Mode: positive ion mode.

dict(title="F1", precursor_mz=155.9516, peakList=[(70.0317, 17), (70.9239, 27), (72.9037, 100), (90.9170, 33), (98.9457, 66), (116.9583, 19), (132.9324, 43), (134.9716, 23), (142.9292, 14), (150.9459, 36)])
Reads as inorganic or metal-containing ion. tR 0.2 min.

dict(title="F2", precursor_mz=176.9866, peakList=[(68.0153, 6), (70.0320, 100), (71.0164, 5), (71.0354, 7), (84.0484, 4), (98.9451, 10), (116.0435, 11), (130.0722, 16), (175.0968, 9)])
Reads as inorganic or metal-containing ion. A better scan would help confirm this. tR 0.2 min.

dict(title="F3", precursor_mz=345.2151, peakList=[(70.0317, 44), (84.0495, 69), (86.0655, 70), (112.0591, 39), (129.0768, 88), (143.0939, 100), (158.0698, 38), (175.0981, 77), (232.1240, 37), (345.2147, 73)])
Formula candidates: C15H29N4O5+ (39% of fragment height). tR 0.4 min.

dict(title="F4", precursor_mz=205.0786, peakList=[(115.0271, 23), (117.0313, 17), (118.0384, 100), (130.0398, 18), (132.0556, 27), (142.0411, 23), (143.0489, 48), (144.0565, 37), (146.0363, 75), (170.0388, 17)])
No confident match or formula. tR 0.6 min.

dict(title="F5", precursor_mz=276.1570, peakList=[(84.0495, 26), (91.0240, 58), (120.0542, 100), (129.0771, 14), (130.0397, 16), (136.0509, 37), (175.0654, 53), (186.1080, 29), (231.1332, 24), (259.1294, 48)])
Precursor loses NH3 to 259.1294. tR 0.6 min.

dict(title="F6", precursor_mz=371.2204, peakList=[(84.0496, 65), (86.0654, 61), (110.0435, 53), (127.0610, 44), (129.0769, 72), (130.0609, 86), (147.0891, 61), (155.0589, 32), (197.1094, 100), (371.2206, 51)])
Unknown. tR 0.7 min.

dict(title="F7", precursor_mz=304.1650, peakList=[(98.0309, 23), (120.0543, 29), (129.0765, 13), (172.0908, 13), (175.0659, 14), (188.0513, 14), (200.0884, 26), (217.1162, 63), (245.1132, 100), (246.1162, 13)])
Reads as magnesium adduct ion (MgC14H29O3Cl+). tR 0.8 min.

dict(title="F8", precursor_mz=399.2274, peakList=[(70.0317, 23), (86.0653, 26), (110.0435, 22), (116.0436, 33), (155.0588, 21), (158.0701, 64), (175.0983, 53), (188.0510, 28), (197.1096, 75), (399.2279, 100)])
No annotation. tR 0.8 min.

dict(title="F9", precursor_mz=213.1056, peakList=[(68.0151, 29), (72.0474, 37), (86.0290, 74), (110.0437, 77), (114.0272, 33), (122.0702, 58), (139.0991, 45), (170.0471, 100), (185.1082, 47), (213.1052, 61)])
Unassigned. tR 0.8 min.

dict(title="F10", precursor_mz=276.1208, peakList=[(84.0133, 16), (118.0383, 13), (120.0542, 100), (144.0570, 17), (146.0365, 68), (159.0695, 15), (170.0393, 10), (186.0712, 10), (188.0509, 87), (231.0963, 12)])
Unknown. tR 1.0 min.

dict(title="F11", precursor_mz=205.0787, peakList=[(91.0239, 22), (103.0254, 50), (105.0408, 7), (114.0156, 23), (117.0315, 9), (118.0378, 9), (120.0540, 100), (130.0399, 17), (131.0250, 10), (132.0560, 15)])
Precursor loses C3H9NO2 to 114.0156. tR 1.4 min.

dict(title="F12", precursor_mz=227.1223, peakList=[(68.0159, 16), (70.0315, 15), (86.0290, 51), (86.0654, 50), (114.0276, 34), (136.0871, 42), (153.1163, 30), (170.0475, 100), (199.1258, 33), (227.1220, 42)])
Precursor loses CO to 199.1258. tR 1.7 min.

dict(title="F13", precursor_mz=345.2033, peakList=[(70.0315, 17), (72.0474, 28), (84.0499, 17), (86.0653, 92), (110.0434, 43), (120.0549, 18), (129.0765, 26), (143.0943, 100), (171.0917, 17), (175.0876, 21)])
Low-mass fragments fit 171.0917 C11H11N2+. tR 1.7 min.

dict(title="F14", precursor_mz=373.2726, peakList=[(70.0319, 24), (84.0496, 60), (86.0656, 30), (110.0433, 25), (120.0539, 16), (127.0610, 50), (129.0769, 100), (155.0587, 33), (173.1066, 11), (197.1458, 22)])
Low-mass fragments fit 173.1066 C11H13N2+. tR 1.7 min.

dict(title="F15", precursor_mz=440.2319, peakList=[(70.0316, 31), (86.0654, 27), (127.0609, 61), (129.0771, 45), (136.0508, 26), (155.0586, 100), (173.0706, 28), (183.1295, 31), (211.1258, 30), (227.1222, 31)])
Unknown. tR 1.8 min.

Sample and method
Organism: Paenibacillus
Acquired on: impact HD
Run details: material: bacterial culture extract; medium: Nutrient Broth; time: 48 h
Study: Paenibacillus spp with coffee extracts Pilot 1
